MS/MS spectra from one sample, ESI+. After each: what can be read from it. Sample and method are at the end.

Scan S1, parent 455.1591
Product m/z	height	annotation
180.0795	10	C13H10N+
192.0795	6	C14H10N+
206.0832	8
207.0908	100	C14H11N2+
208.0937	16
235.0966	24	C14H11N4+
258.1023	6
294.1027	7
311.1293	7
347.1047	9	C20H16ClN4+
ID: Likely formula C22H23ClN6O3 ([M+H]+, ion C22H24ClN6O3+). Class: Azoles. RT 226 s.
Chance of each structure for C22H23ClN6O3 [M+H]+: CC(O)CC(O)c1nc(Cl)c(CO)n1Cc1ccc(-c2ccccc2-c2nn[nH]n2)cc1 (in silico), p=0.17; not listed, p=0.83

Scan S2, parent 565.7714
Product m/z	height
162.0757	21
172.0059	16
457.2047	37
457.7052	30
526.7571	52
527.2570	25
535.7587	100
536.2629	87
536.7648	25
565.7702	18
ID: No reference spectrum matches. No formula scored well. Losses from the precursor: CH2O to 535.7587. RT 225 s.

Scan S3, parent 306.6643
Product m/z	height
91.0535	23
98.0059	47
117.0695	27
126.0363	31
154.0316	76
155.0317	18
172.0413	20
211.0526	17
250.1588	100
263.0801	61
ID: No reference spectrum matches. No formula scored well. Small ions: 91.0535 C7H7+. Commonly read as 91.0535 (benzyl or tropylium), though other structures fit. RT 243 s.

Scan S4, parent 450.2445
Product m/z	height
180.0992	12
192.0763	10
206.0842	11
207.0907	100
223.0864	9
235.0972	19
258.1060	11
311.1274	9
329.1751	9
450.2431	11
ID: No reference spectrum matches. No formula scored well. RT 227 s.

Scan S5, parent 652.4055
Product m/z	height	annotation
135.0800	29	C9H11O+
255.2098	15	C19H27+
273.2211	100	C19H29O+
274.2238	18
395.2933	16	C27H39O2+
412.3205	69	C27H42NO2+
413.3243	22
443.3157	54	C28H43O4+
444.3192	16
472.3426	24
ID: Tentative composition C35H58NO10+. RT 251 s.

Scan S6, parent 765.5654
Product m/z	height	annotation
161.1311	3
339.2668	9	C24H35O+
355.2628	10	C24H35O2+
356.2673	3
357.2777	100	C24H37O2+
358.2805	22
373.1612	3
373.2730	10	C24H37O3+
375.2877	5	C24H39O3+
391.2825	3
ID: Tentative composition C48H77O7+. RT 334 s.

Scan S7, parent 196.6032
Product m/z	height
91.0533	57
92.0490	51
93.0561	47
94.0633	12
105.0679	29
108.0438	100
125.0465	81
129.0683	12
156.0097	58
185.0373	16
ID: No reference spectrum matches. No formula scored well. RT 238 s.

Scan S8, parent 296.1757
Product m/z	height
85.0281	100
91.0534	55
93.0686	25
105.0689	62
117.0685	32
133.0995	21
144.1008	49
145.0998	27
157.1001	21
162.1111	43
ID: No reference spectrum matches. No formula scored well. Small ions: 157.1001 C12H13+, 145.0998 C11H13+, 117.0685 C9H9+, 105.0689 C8H9+, 93.0686 C7H9+, 91.0534 C7H7+, 85.0281 C4H5O2+. Commonly read as 91.0534 (benzyl or tropylium), though other structures fit. RT 314 s.

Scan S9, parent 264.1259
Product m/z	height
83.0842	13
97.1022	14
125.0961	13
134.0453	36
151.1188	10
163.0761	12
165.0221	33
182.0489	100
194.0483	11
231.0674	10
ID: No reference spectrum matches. No formula scored well. Small ions: 125.0961 C8H13O+, 83.0842 C6H11+. RT 195 s.

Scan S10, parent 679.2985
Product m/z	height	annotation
166.0853	46	C9H12NO2+
315.1336	28	C17H19N2O4+
325.1184	41
337.1180	100	C19H17N2O4+
338.1232	28
464.2183	59
490.1967	84
491.1996	25
522.2226	44
647.2731	25
ID: Tentatively Hv-NCC-1, COC(=O)C1C(=O)c2c([nH]c(Cc3[nH]c(C=O)c(C)c3CCO)c2C)C1c1[nH]c(CC2NC(=O)C(C(O)CO)=C2C)c(C)c1CCC(=O)O (C35H42N4O10, [M+H]+). RT 231 s.
Chance of each structure for C35H42N4O10 [M+H]+: Hv-NCC-1, COC(=O)C1C(=O)c2c([nH]c(Cc3[nH]c(C=O)c(C)c3CCO)c2C)C1c1[nH]c(CC2NC(=O)C(C(O)CO)=C2C)c(C)c1CCC(=O)O, p=0.67; not listed, p=0.33

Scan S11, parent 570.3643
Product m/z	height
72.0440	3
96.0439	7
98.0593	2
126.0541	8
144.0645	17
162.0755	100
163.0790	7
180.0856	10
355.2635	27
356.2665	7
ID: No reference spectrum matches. No formula scored well. Small ions: 144.0645 C6H10NO3+. RT 233 s.

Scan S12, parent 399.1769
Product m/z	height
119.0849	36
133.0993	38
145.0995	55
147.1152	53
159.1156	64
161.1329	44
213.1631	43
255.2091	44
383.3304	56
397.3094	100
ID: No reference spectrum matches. No formula scored well. Small ions: 159.1156 C12H15+, 147.1152 C11H15+, 145.0995 C11H13+, 119.0849 C9H11+. RT 360 s.

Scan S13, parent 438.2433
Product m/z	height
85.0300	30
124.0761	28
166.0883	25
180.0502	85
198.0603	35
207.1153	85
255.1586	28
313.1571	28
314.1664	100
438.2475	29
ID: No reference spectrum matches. No formula scored well. RT 214 s.

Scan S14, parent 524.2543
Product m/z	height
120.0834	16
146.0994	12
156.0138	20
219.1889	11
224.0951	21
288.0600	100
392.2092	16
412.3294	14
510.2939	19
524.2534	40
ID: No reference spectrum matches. No formula scored well. Losses from the precursor: C5H8O4 to 392.2092. RT 212 s.

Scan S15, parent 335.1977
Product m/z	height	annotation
110.0678	3
124.0755	3
153.0686	3
180.0807	11	C13H10N+
192.0694	6
206.0837	9
207.0913	100	C14H11N2+
208.0942	19
292.1827	3
335.2012	4
ID: Tentatively CN1CCN(Cc2ccc(-c3ccccc3-c3nn[nH]n3)cc2)CC1 (C19H22N6, [M+H]+). A better scan would help confirm this. RT 220 s.
Chance of each structure for C19H22N6 [M+H]+: CN1CCN(Cc2ccc(-c3ccccc3-c3nn[nH]n3)cc2)CC1, p=0.69; not listed, p=0.31

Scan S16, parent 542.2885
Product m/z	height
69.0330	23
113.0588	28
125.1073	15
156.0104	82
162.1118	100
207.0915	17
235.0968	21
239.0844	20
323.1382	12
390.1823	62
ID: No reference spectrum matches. No formula scored well. Small ions: 162.1118 C7H16NO3+, 125.1073 C7H13N2+. RT 299 s.

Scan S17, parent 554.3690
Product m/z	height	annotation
72.0438	5	C3H6NO+
96.0441	9	C5H6NO+
98.0593	4	C5H8NO+
126.0546	12	C6H8NO2+
144.0651	26	C6H10NO3+
145.0498	3
162.0754	100	C6H12NO4+
163.0784	9
357.2790	12	C24H37O2+
358.2812	3
ID: Likely formula C30H51NO8 ([M+H]+, ion C30H52NO8+). RT 257 s.

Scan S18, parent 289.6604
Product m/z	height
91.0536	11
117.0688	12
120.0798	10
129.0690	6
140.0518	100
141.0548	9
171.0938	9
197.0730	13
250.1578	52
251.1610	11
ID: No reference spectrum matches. No formula scored well. RT 303 s.

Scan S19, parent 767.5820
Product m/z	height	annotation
171.0936	18
197.0739	20
268.1465	38
296.1424	23
309.2570	27	C23H33+
355.2623	46	C24H35O2+
373.1614	100	C21H25O6+
373.2732	48	C24H37O3+
374.1648	79
391.2835	19	C24H39O4+
ID: Tentative composition C48H79O7+. RT 336 s.

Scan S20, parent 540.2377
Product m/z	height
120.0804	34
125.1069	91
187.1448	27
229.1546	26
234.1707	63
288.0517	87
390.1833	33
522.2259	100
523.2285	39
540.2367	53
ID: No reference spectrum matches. Ranked ion formulas (unconfirmed): C25H38N3O8S+ (88% of fragment height). Losses from the precursor: H2O to 522.2259. Small ions: 125.1069 C7H13N2+, 120.0804 C8H10N+. Commonly read as 120.0804 (phenylalanine immonium), though other structures fit. RT 190 s.

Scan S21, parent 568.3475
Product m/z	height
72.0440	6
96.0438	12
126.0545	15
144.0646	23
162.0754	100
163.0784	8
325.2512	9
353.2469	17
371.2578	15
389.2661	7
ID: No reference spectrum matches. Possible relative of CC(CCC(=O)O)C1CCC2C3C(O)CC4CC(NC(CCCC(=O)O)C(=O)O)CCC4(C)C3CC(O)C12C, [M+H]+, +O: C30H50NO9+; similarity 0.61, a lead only. No formula scored well. Small ions: 144.0646 C6H10NO3+, 126.0545 C6H8NO2+, 72.0440 C3H6NO+. RT 220 s.

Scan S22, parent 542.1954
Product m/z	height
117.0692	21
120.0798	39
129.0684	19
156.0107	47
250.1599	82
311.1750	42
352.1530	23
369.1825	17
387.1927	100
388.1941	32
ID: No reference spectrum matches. No formula scored well. Small ions: 129.0684 C10H9+, 120.0798 C8H10N+, 117.0692 C9H9+. Commonly read as 120.0798 (phenylalanine immonium), though other structures fit. RT 269 s.

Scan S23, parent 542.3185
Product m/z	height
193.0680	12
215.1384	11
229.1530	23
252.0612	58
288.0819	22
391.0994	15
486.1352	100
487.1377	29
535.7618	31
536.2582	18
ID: Tentative composition C25H44N5O8+. A better scan would help confirm this. Much of the strong signal is not assigned to this ion. RT 204 s.

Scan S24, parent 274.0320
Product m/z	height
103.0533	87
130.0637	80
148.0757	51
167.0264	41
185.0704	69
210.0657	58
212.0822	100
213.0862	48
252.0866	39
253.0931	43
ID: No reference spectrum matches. No formula scored well. RT 280 s.

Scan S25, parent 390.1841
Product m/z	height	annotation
84.0803	8	C5H10N+
92.0486	11	C6H6N+
108.0424	25
120.0803	20	C8H10N+
125.1072	9	C7H13N2+
129.0695	8	C10H9+
146.0962	11	C10H12N+
156.0111	100	C6H6NO2S+
157.0141	7
180.0997	9
ID: Tentative composition C20H28N3O3S+. RT 230 s.
Chance of each structure for C20H27N3O3S [M+H]+: CC(C)CN(CC(=O)C(N)Cc1ccccc1)S(=O)(=O)c1ccc(N)cc1 (in silico), p=0.12; not listed, p=0.88

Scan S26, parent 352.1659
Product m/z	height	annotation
86.0951	29	C5H12N+
103.0551	9
120.0795	100	C8H10N+
121.0840	11
146.0570	15
157.1319	29
188.0695	51	C11H10NO2+
189.0763	13	C11H11NO2+•
205.1309	10
223.0856	58	C14H11N2O+
ID: Likely H-phe-trp-oh, NC(Cc1ccccc1)C(=O)NC(Cc1c[nH]c2ccccc12)C(=O)O or a close isomer (C20H21N3O3, [M+H]+). Class: Carboxylic acids and derivatives. RT 196 s.
Chance of each structure for C20H21N3O3 [M+H]+: H-phe-trp-oh, NC(Cc1ccccc1)C(=O)NC(Cc1c[nH]c2ccccc12)C(=O)O, p=0.84; not listed, p=0.16

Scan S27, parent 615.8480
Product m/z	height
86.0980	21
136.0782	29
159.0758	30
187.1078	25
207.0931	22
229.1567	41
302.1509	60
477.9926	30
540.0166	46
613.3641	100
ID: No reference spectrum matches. No formula scored well. RT 214 s.

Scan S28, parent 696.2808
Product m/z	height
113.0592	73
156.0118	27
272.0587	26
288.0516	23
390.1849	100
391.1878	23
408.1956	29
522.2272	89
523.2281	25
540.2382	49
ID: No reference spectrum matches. No formula scored well. RT 245 s.

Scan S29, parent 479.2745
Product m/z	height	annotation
123.0557	58
166.0866	34
188.0697	25	C11H10NO2+
255.0961	52	C11H15N2O5+
286.2125	23
330.2059	37	C20H28NO3+
353.1522	31
418.2589	100	C24H36NO5+ (CH3NO2 lost)
419.2593	23
477.2029	22
ID: Tentative composition C25H39N2O7+. A better scan would help confirm this. RT 296 s.

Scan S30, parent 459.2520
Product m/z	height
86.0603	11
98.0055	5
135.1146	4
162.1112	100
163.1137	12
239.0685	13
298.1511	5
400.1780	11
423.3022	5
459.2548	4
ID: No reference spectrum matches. Ranked ion formulas (unconfirmed): C22H39N2O6S+ (76% of fragment height). Losses from the precursor: C3H9N to 400.1780. Small ions: 86.0603 C4H8NO+. RT 299 s.

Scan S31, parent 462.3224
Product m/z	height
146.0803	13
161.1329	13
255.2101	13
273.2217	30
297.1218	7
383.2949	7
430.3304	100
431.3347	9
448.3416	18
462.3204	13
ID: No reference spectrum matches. No formula scored well. Small ions: 146.0803 C6H12NO3+. RT 251 s.

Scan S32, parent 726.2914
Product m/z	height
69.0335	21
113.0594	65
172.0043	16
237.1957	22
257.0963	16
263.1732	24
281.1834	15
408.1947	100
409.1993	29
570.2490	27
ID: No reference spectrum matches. No formula scored well. Small ions: 113.0594 C6H9O2+, 69.0335 C4H5O+. RT 257 s.

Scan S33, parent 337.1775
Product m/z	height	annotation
86.0963	3
96.0797	4	C6H10N+
124.0754	9	C7H10NO+
136.0758	30	C8H10NO+
137.0770	5
164.0705	100	C9H10NO2+
165.0733	11
181.1103	3
182.0820	14	C12H10N2+•
183.0855	3
ID: Tentative composition C17H25N2O5+. RT 207 s.

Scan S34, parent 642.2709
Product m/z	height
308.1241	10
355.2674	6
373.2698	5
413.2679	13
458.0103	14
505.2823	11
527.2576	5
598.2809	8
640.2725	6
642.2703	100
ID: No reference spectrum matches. No formula scored well. Losses from the precursor: CO2 to 598.2809. RT 326 s.

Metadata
Sample origin: Homo sapiens
Acquired on: maXis
Preparation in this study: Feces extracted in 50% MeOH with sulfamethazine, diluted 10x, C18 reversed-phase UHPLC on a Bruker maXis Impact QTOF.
Run details: method: C18 RP-UHPLC, Bruker maXis Impact; extract: 50% methanol; treatment: no buffer; clinical group: HIV infection with opioid and methamphetamine addiction; material: feces
Data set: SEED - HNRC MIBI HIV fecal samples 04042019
